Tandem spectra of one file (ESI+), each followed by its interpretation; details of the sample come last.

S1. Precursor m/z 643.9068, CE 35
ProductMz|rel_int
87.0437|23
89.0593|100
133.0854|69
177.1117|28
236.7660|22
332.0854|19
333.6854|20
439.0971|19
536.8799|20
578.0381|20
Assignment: Unassigned. The spectrum may be mixed. RT = 438 s

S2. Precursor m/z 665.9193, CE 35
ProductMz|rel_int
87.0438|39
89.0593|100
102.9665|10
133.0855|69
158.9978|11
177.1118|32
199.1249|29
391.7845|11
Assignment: Unknown. The spectrum may be mixed. RT = 438 s

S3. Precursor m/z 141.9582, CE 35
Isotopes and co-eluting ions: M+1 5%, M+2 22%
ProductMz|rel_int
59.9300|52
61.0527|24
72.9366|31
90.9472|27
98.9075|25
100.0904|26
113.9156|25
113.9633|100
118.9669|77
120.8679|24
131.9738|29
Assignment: Reads as inorganic or metal-containing ion. RT = 439 s

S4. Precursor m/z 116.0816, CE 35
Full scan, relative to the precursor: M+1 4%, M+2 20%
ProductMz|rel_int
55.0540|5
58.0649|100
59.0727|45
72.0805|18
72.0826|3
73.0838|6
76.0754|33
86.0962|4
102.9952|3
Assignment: C4H10N3O+; most likely C4H9N3O as [M+H]+. No structure assigned. This scan alone may not settle the call. RT = 442 s.
Peak assignments: 76.0754: C3H10NO+; 58.0649: C3H8N+

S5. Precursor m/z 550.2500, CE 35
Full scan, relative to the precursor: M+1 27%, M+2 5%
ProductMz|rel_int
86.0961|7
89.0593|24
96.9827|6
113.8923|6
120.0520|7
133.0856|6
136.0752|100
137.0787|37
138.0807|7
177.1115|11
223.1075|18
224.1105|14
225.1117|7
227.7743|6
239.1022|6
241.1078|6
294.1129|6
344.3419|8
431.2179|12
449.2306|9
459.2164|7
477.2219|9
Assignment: C25H36N5O9+; most likely C25H35N5O9 as [M+H]+. No structure assigned. Class: Polypeptides. This scan alone may not settle the call. RT = 440 s.
Peak assignments: 477.2219: C24H33N2O8+; 241.1078: C13H13N4O+; 239.1022: C11H15N2O4+; 223.1075: C11H15N2O3+; 177.1115: C8H17O4+; 136.0752: C8H10NO+; 133.0856: C6H13O3+; 89.0593: C4H9O2+; 86.0961: C5H12N+

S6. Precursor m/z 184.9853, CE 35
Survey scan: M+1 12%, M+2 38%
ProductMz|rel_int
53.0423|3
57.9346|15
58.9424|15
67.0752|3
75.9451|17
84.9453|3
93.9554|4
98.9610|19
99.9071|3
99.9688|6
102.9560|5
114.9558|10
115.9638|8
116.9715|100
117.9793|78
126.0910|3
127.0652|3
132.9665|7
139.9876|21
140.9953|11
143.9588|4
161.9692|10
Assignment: Reads as inorganic or metal-containing ion. RT = 443 s

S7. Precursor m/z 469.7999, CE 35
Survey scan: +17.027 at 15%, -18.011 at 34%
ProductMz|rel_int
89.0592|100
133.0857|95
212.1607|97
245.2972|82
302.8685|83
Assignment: Reads as inorganic or metal-containing ion. This scan alone may not settle the call. RT = 442 s

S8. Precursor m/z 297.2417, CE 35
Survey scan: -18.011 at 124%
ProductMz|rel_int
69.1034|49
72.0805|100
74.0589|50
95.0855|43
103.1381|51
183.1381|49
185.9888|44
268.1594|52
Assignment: Ion formula probably C18H33O3+. Much of the strong signal is not assigned to this ion. RT = 441 s

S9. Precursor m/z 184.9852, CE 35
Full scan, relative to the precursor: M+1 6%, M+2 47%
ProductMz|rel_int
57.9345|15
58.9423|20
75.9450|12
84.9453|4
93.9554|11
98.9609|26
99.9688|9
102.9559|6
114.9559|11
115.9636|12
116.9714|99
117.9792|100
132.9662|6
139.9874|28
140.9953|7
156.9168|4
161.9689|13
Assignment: Reads as inorganic or metal-containing ion. RT = 440 s

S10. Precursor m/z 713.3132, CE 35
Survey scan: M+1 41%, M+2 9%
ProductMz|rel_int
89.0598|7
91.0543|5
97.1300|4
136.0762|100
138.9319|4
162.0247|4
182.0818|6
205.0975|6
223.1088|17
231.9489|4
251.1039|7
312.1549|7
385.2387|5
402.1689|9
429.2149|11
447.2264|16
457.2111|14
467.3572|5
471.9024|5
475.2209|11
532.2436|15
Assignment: Unassigned. RT = 441 s

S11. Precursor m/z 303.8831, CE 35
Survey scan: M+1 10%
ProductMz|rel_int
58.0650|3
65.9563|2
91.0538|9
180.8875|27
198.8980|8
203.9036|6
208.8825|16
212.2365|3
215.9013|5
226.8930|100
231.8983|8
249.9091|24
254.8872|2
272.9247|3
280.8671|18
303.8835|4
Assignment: Reads as inorganic or metal-containing ion. RT = 441 s

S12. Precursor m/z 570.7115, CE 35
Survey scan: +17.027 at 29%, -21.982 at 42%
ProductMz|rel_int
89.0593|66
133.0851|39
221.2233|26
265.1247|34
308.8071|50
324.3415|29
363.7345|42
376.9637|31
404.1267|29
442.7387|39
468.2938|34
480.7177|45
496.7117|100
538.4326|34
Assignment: Reads as inorganic or metal-containing ion. This scan alone may not settle the call. RT = 439 s

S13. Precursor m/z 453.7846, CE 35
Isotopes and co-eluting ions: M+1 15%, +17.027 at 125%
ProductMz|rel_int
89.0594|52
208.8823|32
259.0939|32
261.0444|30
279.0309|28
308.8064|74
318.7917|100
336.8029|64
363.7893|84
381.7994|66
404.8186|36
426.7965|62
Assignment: Reads as inorganic or metal-containing ion. This scan alone may not settle the call. RT = 439 s

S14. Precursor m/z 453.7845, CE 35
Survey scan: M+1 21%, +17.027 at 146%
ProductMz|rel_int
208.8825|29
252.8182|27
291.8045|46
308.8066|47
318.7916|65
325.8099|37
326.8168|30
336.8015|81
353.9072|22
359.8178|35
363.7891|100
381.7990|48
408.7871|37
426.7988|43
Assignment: Reads as inorganic or metal-containing ion. RT = 442 s

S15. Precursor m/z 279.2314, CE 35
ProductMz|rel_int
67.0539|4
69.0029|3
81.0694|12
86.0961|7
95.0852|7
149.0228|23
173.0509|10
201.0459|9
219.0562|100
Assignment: Composition C18H31O2+; not identified further. Another ion of the same compound would help confirm this. The spectrum may be mixed. RT = 440 s

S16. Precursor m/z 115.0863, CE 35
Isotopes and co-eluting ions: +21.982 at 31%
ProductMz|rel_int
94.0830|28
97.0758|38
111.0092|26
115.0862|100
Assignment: C5H11N2O+; most likely C5H10N2O as [M+H]+. No structure assigned. RT = 442 s

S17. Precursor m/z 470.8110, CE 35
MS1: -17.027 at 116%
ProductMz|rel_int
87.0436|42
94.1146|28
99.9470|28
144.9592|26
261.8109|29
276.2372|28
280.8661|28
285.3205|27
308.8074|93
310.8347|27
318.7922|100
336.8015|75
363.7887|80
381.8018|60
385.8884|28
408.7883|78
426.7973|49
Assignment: Reads as inorganic or metal-containing ion. RT = 440 s

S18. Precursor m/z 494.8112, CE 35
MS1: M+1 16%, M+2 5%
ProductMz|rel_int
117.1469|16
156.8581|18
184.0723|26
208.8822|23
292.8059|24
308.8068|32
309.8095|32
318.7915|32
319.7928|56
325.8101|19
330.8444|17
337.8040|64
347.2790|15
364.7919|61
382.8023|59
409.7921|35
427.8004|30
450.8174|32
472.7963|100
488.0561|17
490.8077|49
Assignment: Reads as inorganic or metal-containing ion. RT = 442 s

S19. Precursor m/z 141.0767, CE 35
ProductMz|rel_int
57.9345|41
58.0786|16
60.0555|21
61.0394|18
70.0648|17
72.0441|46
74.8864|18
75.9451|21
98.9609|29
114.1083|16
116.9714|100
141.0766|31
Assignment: Ion formula probably C5H9N4O+. Much of the strong signal is not assigned to this ion. RT = 441 s

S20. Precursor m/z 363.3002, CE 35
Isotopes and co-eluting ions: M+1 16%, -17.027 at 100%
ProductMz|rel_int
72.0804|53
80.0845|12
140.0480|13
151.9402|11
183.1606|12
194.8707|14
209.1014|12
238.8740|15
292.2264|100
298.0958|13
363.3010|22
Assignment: Ion formula probably C22H39N2O2+. RT = 439 s.
Candidates for C22H38N2O2 [M+H]+, with the chance of each: 12% CCCCCCC=Cc1cc(O)n(C2CC(C)(C)N(C)C(C)(C)C2)c1O; 88% something else
Peak assignments: 363.3010: C22H39N2O2+ (precursor); 292.2264: C18H30NO2+; 72.0804: C4H10N+

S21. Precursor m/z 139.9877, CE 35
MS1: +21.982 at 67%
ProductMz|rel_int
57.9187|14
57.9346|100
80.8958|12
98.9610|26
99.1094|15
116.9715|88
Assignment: Reads as inorganic or metal-containing ion. RT = 440 s

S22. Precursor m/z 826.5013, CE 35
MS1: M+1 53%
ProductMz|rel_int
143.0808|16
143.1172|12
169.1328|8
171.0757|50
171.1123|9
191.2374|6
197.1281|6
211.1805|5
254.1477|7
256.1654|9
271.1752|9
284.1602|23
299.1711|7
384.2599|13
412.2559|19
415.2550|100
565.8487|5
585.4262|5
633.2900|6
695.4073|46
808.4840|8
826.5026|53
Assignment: No confident match or formula. RT = 438 s

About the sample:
Sample origin: Homo sapiens
MS platform: Obitrap ID-X Tribrid
Study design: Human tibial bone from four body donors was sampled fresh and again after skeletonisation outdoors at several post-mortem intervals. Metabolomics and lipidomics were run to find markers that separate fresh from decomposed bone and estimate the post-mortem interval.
Sample metadata: decomposition stage: Skeletonised; method: HILIC, positive ESI, metabolomics; clinical group: deceased body donor; time: 872 days post-mortem; material: tibial bone
Study: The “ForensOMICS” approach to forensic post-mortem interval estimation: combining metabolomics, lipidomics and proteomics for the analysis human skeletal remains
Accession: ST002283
